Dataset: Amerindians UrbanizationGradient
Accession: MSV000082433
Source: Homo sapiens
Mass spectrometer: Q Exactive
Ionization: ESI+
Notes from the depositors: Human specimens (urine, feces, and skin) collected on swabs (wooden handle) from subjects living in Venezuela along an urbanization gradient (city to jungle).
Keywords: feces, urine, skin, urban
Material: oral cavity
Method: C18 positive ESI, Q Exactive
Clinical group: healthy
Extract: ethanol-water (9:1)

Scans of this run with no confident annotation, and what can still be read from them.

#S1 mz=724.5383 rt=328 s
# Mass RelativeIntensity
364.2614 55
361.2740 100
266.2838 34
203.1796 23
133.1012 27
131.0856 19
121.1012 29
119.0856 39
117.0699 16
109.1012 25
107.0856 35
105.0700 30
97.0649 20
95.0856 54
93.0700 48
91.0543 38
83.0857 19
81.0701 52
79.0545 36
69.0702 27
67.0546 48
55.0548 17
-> Low-mass fragments fit 131.0856 C10H11+, 119.0856 C9H11+, 117.0699 C9H9+, 109.1012 C8H13+, 107.0856 C8H11+, 105.0700 C8H9+, 97.0649 C6H9O+, 95.0856 C7H11+, 93.0700 C7H9+, 91.0543 C7H7+, 83.0857 C6H11+, 81.0701 C6H9+, 79.0545 C6H7+, 69.0702 C5H9+, 67.0546 C5H7+, 55.0548 C4H7+. Commonly read as 91.0543 (benzyl or tropylium), though other structures fit. Formula candidates: C41H74NO9+ (100% of fragment height). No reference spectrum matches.

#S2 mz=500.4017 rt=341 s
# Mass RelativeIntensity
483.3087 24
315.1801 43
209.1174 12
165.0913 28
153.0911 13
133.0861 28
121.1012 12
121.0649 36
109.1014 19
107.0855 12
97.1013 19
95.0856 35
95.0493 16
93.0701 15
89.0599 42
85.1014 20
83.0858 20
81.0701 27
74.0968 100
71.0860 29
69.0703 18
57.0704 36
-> Low-mass fragments fit 121.0649 C8H9O+, 109.1014 C8H13+, 107.0855 C8H11+, 97.1013 C7H13+, 95.0856 C7H11+, 95.0493 C6H7O+, 93.0701 C7H9+, 89.0599 C4H9O2+, 85.1014 C6H13+, 83.0858 C6H11+, 81.0701 C6H9+, 74.0968 C4H12N+, 71.0860 C5H11+, 69.0703 C5H9+, 57.0704 C4H9+. Commonly read as 89.0599 (polyethylene glycol unit), though other structures fit. No formula scored well. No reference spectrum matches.

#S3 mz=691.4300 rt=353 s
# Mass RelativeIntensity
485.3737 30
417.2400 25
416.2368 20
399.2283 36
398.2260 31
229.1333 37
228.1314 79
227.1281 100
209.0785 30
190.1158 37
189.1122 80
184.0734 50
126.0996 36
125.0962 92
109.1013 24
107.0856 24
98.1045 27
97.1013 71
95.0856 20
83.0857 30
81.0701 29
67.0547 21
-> Low-mass fragments fit 109.1013 C8H13+, 107.0856 C8H11+, 97.1013 C7H13+, 95.0856 C7H11+, 83.0857 C6H11+, 81.0701 C6H9+, 67.0547 C5H7+. No formula scored well. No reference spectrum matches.

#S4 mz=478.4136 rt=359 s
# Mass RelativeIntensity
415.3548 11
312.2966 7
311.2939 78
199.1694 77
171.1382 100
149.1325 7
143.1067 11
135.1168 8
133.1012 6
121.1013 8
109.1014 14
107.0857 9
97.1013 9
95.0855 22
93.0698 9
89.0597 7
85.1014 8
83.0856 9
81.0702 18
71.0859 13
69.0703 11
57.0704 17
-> Low-mass fragments fit 171.1382 C10H19O2+, 149.1325 C11H17+, 143.1067 C8H15O2+, 135.1168 C10H15+, 109.1014 C8H13+, 107.0857 C8H11+, 97.1013 C7H13+, 95.0855 C7H11+, 93.0698 C7H9+, 89.0597 C4H9O2+, 85.1014 C6H13+, 83.0856 C6H11+, 81.0702 C6H9+, 71.0859 C5H11+, 69.0703 C5H9+, 57.0704 C4H9+. No formula scored well. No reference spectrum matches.

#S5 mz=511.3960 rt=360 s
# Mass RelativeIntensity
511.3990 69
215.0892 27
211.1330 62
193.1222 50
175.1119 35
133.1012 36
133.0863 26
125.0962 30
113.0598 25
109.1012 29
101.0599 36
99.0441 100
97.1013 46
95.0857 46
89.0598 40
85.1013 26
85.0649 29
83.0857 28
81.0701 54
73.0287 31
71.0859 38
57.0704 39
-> Low-mass fragments fit 113.0598 C6H9O2+, 109.1012 C8H13+, 101.0599 C5H9O2+, 99.0441 C5H7O2+, 97.1013 C7H13+, 95.0857 C7H11+, 89.0598 C4H9O2+, 85.1013 C6H13+, 85.0649 C5H9O+, 83.0857 C6H11+, 81.0701 C6H9+, 73.0287 C3H5O2+, 71.0859 C5H11+, 57.0704 C4H9+. Commonly read as 89.0598 (polyethylene glycol unit), though other structures fit. No formula scored well. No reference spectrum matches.

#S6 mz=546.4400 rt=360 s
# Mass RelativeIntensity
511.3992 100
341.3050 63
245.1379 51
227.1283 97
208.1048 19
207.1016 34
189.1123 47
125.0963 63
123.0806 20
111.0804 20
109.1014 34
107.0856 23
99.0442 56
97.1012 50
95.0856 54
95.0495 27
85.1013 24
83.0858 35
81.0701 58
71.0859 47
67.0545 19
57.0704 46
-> C30H60NO7+; most likely C30H56O7 as [M+NH4]+. No structure assigned.
Peak assignments: 511.3992: C30H55O6+ loss of H2O + NH3; 341.3050: C21H41O3+; 245.1379: C12H21O5+; 227.1283: C12H19O4+; 207.1016: C12H15O3+; 189.1123: C9H17O4+; 111.0804: C7H11O+; 109.1014: C8H13+; 107.0856: C8H11+; 99.0442: C5H7O2+; 97.1012: C7H13+; 95.0856: C7H11+; 95.0495: C6H7O+; 85.1013: C6H13+; 83.0858: C6H11+; 81.0701: C6H9+; 71.0859: C5H11+; 67.0545: C5H7+; 57.0704: C4H9+

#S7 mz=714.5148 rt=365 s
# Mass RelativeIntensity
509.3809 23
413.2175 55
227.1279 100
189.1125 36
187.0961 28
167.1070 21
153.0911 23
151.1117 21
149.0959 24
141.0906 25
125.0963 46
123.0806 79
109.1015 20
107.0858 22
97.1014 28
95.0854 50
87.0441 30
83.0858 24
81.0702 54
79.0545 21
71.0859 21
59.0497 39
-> Tentative composition C39H72NO10+.
Peak assignments: 413.2175: C21H33O8+; 227.1279: C12H19O4+; 189.1125: C9H17O4+; 187.0961: C9H15O4+; 167.1070: C10H15O2+; 153.0911: C9H13O2+; 151.1117: C10H15O+; 149.0959: C10H13O+; 141.0906: C8H13O2+; 109.1015: C8H13+; 107.0858: C8H11+; 97.1014: C7H13+; 95.0854: C7H11+; 87.0441: C4H7O2+; 83.0858: C6H11+; 81.0702: C6H9+; 79.0545: C6H7+; 71.0859: C5H11+; 59.0497: C3H7O+

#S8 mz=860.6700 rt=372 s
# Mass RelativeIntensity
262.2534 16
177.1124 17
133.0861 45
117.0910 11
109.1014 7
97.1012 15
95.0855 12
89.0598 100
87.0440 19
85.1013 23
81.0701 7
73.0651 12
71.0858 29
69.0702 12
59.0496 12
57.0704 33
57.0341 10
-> Tentative composition C44H94NO14+.
Peak assignments: 262.2534: C18H32N+; 177.1124: C8H17O4+; 117.0910: C6H13O2+; 109.1014: C8H13+; 97.1012: C7H13+; 95.0855: C7H11+; 89.0598: C4H9O2+; 87.0440: C4H7O2+; 85.1013: C6H13+; 81.0701: C6H9+; 73.0651: C4H9O+; 71.0858: C5H11+; 69.0702: C5H9+; 59.0496: C3H7O+; 57.0704: C4H9+; 57.0341: C3H5O+
Candidates for C44H90O14 [M+NH4]+, with the chance of each: CCCCCCCCCCCCCCCCCCOCCOCCOCCOCCOCCOCCOCCOCCOCCOCCOCCOCCOCCO, p=29%; other, p=71%

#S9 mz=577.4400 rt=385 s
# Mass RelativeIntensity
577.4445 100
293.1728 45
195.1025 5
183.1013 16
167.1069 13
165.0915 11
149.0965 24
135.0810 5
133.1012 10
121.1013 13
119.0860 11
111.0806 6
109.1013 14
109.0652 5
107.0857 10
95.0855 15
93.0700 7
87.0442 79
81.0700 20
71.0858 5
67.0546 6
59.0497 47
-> Low-mass fragments fit 165.0915 C10H13O2+, 149.0965 C10H13O+, 119.0860 C9H11+, 111.0806 C7H11O+, 109.1013 C8H13+, 109.0652 C7H9O+, 107.0857 C8H11+, 95.0855 C7H11+, 93.0700 C7H9+, 87.0442 C4H7O2+, 81.0700 C6H9+, 71.0858 C5H11+, 67.0546 C5H7+, 59.0497 C3H7O+. No formula scored well. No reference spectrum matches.

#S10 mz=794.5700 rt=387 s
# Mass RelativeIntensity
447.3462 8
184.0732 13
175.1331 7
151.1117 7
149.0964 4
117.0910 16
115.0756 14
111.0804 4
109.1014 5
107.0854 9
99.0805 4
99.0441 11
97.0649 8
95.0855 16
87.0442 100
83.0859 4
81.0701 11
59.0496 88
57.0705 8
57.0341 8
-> Tentative composition C45H81NO8P+.
Peak assignments: 447.3462: C28H47O4+; 184.0732: C5H15NO4P+; 175.1331: C9H19O3+; 151.1117: C10H15O+; 149.0964: C10H13O+; 117.0910: C6H13O2+; 115.0756: C6H11O2+; 111.0804: C7H11O+; 109.1014: C8H13+; 107.0854: C8H11+; 99.0805: C6H11O+; 99.0441: C5H7O2+; 97.0649: C6H9O+; 95.0855: C7H11+; 87.0442: C4H7O2+; 83.0859: C6H11+; 81.0701: C6H9+; 59.0496: C3H7O+; 57.0705: C4H9+; 57.0341: C3H5O+

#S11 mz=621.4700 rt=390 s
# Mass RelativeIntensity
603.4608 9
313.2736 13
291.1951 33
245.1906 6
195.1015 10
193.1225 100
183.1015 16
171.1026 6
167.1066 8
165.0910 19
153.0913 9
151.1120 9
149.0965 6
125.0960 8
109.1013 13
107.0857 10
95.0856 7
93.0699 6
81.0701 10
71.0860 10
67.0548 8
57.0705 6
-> Formula candidates: C37H65O7+ (96% of fragment height); C35H66NaO7+ (96% of fragment height); C32H65N2O9+ (96% of fragment height). Top candidate: [M+H]+ of C37H64O7. Assuming C37H65O7+: assigned ions: 603.4608 C37H63O6+, 313.2736 C19H37O3+, 291.1951 C18H27O3+, 245.1906 C17H25O+, 195.1015 C11H15O3+, 193.1225 C12H17O2+, 183.1015 C10H15O3+, 171.1026 C9H15O3+, 167.1066 C10H15O2+, 165.0910 C10H13O2+, 153.0913 C9H13O2+, 151.1120 C10H15O+, 149.0965 C10H13O+, 109.1013 C8H13+, 107.0857 C8H11+, 95.0856 C7H11+, 93.0699 C7H9+, 81.0701 C6H9+, 71.0860 C5H11+, 67.0548 C5H7+, 57.0705 C4H9+. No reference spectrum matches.

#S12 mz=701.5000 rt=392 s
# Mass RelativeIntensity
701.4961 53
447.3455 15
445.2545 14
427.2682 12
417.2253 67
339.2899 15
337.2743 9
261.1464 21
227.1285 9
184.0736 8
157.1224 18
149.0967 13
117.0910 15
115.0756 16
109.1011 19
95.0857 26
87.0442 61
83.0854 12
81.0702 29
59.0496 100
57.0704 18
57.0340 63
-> Low-mass fragments fit 157.1224 C9H17O2+, 149.0967 C10H13O+, 117.0910 C6H13O2+, 115.0756 C6H11O2+, 109.1011 C8H13+, 95.0857 C7H11+, 87.0442 C4H7O2+, 83.0854 C6H11+, 81.0702 C6H9+, 59.0496 C3H7O+, 57.0704 C4H9+, 57.0340 C3H5O+. No formula scored well. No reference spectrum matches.

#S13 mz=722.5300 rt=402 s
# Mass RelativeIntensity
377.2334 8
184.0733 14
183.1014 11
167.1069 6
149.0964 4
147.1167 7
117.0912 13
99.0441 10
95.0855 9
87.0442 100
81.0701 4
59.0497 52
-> Low-mass fragments fit 147.1167 C11H15+, 117.0912 C6H13O2+, 99.0441 C5H7O2+, 95.0855 C7H11+, 87.0442 C4H7O2+, 59.0497 C3H7O+. Formula candidates: C38H77NO9P+ (100% of fragment height). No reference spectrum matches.

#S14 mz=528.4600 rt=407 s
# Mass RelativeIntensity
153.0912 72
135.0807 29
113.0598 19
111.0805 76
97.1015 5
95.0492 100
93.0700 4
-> Low-mass fragments fit 113.0598 C6H9O2+, 111.0805 C7H11O+, 97.1015 C7H13+, 95.0492 C6H7O+. Formula candidates: C31H62NO5+ (85% of fragment height). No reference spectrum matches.

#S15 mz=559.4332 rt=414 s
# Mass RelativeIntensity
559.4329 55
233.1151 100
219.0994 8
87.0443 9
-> Tentative composition C33H60NaO5+. Another ion of the same compound would help confirm this.
Peak assignments: 559.4329: C33H60NaO5+ precursor; 233.1151: C12H18NaO3+; 219.0994: C11H16NaO3+; 87.0443: C4H7O2+

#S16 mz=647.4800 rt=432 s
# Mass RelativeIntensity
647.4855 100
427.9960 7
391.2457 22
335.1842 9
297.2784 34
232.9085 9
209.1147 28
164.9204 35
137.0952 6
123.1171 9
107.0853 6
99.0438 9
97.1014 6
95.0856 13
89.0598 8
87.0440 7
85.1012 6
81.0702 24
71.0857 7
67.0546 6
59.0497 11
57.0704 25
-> Low-mass fragments fit 123.1171 C9H15+, 107.0853 C8H11+, 97.1014 C7H13+, 95.0856 C7H11+, 89.0598 C4H9O2+, 87.0440 C4H7O2+, 85.1012 C6H13+, 81.0702 C6H9+, 71.0857 C5H11+, 67.0546 C5H7+, 59.0497 C3H7O+, 57.0704 C4H9+. Commonly read as 89.0598 (polyethylene glycol unit), though other structures fit. No formula scored well. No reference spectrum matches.

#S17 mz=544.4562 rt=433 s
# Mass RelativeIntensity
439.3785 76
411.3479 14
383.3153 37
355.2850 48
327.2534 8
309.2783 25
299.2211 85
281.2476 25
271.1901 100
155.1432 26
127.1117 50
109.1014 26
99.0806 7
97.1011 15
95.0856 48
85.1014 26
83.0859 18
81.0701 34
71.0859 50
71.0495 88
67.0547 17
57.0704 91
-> C31H62NO6+; most likely C31H58O6 as [M+NH4]+. No structure assigned. Class: Glycerolipids.
Peak assignments: 439.3785: C27H51O4+; 411.3479: C25H47O4+; 383.3153: C23H43O4+; 355.2850: C21H39O4+; 327.2534: C19H35O4+; 309.2783: C20H37O2+; 299.2211: C17H31O4+; 281.2476: C18H33O2+; 271.1901: C15H27O4+; 155.1432: C10H19O+; 127.1117: C8H15O+; 109.1014: C8H13+; 99.0806: C6H11O+; 97.1011: C7H13+; 95.0856: C7H11+; 85.1014: C6H13+; 83.0859: C6H11+; 81.0701: C6H9+; 71.0859: C5H11+; 71.0495: C4H7O+; 67.0547: C5H7+; 57.0704: C4H9+

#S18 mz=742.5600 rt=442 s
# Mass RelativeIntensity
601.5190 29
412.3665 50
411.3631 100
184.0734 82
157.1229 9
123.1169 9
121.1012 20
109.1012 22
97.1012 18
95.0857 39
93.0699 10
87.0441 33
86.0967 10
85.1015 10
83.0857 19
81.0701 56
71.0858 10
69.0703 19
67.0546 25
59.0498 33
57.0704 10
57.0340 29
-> Low-mass fragments fit 157.1229 C9H17O2+, 123.1169 C9H15+, 109.1012 C8H13+, 97.1012 C7H13+, 95.0857 C7H11+, 93.0699 C7H9+, 87.0441 C4H7O2+, 86.0967 C5H12N+, 85.1015 C6H13+, 83.0857 C6H11+, 81.0701 C6H9+, 71.0858 C5H11+, 69.0703 C5H9+, 67.0546 C5H7+, 59.0498 C3H7O+, 57.0704 C4H9+, 57.0340 C3H5O+. No formula scored well. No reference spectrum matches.

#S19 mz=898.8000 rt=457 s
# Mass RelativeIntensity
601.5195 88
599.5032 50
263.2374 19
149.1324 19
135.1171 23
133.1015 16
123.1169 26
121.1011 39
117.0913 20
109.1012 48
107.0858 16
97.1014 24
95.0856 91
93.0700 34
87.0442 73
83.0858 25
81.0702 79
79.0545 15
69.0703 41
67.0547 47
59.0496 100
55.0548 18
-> Low-mass fragments fit 149.1324 C11H17+, 135.1171 C10H15+, 123.1169 C9H15+, 117.0913 C6H13O2+, 109.1012 C8H13+, 107.0858 C8H11+, 97.1014 C7H13+, 95.0856 C7H11+, 93.0700 C7H9+, 87.0442 C4H7O2+, 83.0858 C6H11+, 81.0702 C6H9+, 79.0545 C6H7+, 69.0703 C5H9+, 67.0547 C5H7+, 59.0496 C3H7O+, 55.0548 C4H7+. No formula scored well. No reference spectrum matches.
